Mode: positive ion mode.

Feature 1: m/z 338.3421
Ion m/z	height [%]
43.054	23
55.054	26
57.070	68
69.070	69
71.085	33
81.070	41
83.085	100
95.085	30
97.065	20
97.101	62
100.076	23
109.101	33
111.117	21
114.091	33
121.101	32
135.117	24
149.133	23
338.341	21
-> C22H44NO+; most likely C22H43NO as [M+H]+. No structure assigned. Eluted at 6.0 min.
Peaks:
  43.054: C3H7+
  55.054: C4H7+
  57.070: C4H9+
  69.070: C5H9+
  71.085: C5H11+
  81.070: C6H9+
  83.085: C6H11+
  95.085: C7H11+
  97.065: C6H9O+
  97.101: C7H13+
  100.076: C5H10NO+
  109.101: C8H13+
  111.117: C8H15+
  114.091: C6H12NO+
  121.101: C9H13+
  135.117: C10H15+
  149.133: C11H17+ (loss of C11H27NO)
  338.341: precursor

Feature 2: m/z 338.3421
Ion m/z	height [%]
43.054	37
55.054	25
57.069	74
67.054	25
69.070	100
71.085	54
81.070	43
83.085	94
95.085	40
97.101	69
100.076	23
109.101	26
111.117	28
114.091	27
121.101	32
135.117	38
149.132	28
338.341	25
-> C22H44NO+; most likely C22H43NO as [M+H]+. No structure assigned. Eluted at 6.0 min.
Peaks:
  43.054: C3H7+
  55.054: C4H7+
  57.069: C4H9+
  67.054: C5H7+
  69.070: C5H9+
  71.085: C5H11+
  81.070: C6H9+
  83.085: C6H11+
  95.085: C7H11+
  97.101: C7H13+
  100.076: C5H10NO+
  109.101: C8H13+
  111.117: C8H15+
  114.091: C6H12NO+
  121.101: C9H13+
  135.117: C10H15+
  149.132: C11H17+ (loss of C11H27NO)
  338.341: precursor

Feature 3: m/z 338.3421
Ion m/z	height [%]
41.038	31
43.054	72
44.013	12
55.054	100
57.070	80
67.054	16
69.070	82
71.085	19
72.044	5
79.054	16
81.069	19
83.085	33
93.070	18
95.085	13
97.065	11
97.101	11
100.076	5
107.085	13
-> A weak lead: FA 22:1 amide, C22H43NO, [M+H]+. Eluted at 6.0 min.
Peaks:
  41.038: C3H5+
  43.054: C3H7+
  44.013: CH2NO+
  55.054: C4H7+
  57.070: C4H9+
  67.054: C5H7+
  69.070: C5H9+
  71.085: C5H11+
  72.044: C3H6NO+
  79.054: C6H7+
  81.069: C6H9+
  83.085: C6H11+
  93.070: C7H9+
  95.085: C7H11+
  97.065: C6H9O+
  97.101: C7H13+
  100.076: C5H10NO+
  107.085: C8H11+

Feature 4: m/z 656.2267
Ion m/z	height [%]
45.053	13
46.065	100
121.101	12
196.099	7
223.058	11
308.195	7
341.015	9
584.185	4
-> By mass alone: 121.101 C9H13+, 46.065 C2H8N+. Eluted at 6.0 min.

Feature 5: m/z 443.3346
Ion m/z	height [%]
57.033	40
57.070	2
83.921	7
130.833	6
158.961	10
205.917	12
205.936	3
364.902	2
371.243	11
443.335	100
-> Ion formula probably C23H48NaO6+. A better scan would help confirm this. Eluted at 6.1 min.

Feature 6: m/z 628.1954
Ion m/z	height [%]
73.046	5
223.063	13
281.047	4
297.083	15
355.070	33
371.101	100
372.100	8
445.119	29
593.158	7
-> Likely siloxane background ion. Eluted at 6.1 min.

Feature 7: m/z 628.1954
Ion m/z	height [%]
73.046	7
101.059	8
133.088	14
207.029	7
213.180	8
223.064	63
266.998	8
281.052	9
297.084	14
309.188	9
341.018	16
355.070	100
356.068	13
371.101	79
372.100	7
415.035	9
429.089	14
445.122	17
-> Likely siloxane background ion. Eluted at 6.1 min.

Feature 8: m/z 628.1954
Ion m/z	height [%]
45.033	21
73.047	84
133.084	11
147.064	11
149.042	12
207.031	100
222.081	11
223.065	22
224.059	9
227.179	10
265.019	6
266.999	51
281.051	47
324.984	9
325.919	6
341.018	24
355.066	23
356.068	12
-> Likely siloxane background ion. Eluted at 6.1 min.

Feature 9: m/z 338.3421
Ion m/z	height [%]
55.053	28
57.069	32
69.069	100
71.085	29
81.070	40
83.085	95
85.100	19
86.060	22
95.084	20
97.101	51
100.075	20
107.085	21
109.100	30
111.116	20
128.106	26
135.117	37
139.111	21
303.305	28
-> A weak lead: FA 22:1 amide, C22H43NO, [M+H]+. Eluted at 6.1 min.
Peaks:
  55.053: C4H7+
  57.069: C4H9+
  69.069: C5H9+
  71.085: C5H11+
  81.070: C6H9+
  83.085: C6H11+
  85.100: C6H13+
  86.060: C4H8NO+
  95.084: C7H11+
  97.101: C7H13+
  100.075: C5H10NO+
  107.085: C8H11+
  109.100: C8H13+
  111.116: C8H15+
  128.106: C7H14NO+
  135.117: C10H15+
  139.111: C9H15O+ (loss of C13H29N)
  303.305: C22H39+ (loss of H2O + NH3)

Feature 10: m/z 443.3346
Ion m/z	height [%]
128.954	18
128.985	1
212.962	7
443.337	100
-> Ion formula probably C23H48NaO6+. A better scan would help confirm this. Eluted at 6.1 min.

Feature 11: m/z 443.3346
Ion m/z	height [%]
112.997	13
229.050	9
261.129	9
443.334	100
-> Ion formula probably C23H48NaO6+. A better scan would help confirm this. Eluted at 6.2 min.

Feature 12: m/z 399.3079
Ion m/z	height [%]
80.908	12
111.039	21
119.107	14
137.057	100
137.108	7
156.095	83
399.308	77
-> By mass alone: 137.108 C8H13N2+, 119.107 C6H15O2+. Eluted at 6.2 min.

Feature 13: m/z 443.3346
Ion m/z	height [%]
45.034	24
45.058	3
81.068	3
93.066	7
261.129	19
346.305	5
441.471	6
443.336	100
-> Ion formula probably C23H48NaO6+. A better scan would help confirm this. Eluted at 6.2 min.
Ranked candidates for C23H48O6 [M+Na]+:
  2-[2-[2-[2-(2-tridecoxyethoxy)ethoxy]ethoxy]ethoxy]ethanol, CCCCCCCCCCCCCOCCOCCOCCOCCOCCO (0.17)
  CC(C)CCCCCCCCCCOCCOCCOCCOCCOCCO (0.03)
  not listed (0.80)
Peaks:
  45.034: C2H5O+
  261.129: C10H22NaO6+ (loss of C13H26)
  443.336: precursor

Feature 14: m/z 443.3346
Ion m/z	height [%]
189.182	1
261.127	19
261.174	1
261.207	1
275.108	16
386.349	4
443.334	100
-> Ion formula probably C23H48NaO6+. A better scan would help confirm this. Eluted at 6.4 min.

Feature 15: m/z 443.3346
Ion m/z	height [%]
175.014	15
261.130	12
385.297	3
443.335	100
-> Ion formula probably C23H48NaO6+. A better scan would help confirm this. Eluted at 6.5 min.

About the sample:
Species: Thapsia garganica
Preparation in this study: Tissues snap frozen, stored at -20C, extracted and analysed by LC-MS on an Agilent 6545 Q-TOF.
Study: Thapsia Chemical Defense
